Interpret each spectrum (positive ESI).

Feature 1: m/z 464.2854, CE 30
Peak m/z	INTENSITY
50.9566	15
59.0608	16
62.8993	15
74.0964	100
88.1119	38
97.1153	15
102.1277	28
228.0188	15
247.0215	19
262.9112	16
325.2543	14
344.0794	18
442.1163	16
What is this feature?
Ion formula probably C22H42NO9+. Another ion of the same compound would help confirm this. (p = 0.75) The spectrum may be mixed. Elutes at 18.6 min.
Peak formulas, by exact mass: 74.0964 = C4H12N+; 88.1119 = C5H14N+; 102.1277 = C6H16N+

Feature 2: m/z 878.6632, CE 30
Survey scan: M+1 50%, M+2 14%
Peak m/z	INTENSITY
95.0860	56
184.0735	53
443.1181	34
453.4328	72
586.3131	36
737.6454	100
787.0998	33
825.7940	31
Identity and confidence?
Ion formula C51H93NO8P+; adduct and structure open. Likely class: Glycerophospholipids. This scan alone may not settle the call. (p = 0.97). Elutes at 18.6 min.
Peak formulas, by exact mass: 95.0860 = C7H11+; 184.0735 = C5H15NO4P+; 453.4328 = C32H55N+•

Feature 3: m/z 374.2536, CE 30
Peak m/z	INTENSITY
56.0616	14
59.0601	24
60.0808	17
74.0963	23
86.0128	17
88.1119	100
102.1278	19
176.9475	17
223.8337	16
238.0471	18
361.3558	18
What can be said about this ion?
Ion formula probably C19H36NO6+. This scan alone may not settle the call. (p = 0.88) The spectrum may be mixed. Elutes at 18.6 min.
Peak formulas, by exact mass: 60.0808 = C3H10N+; 74.0963 = C4H12N+; 88.1119 = C5H14N+; 102.1278 = C6H16N+

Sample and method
Organism: Caenorhabditis elegans
Mass spectrometer: Thermo Orbitrap ID-X Tribrid
Sample metadata: medium: NGM plates with OP50, 51 mM NaCl; method: positive mode lipidomics, C18; material: whole worms (day 1 adults); genotype: osm-8(dr170) mutant; time: day 1 adult; chromatography: Reversed phase; Thermo Accucore Vanquish C18+ UHPLC (100 x 2.1mm, 1.5um)
Dataset: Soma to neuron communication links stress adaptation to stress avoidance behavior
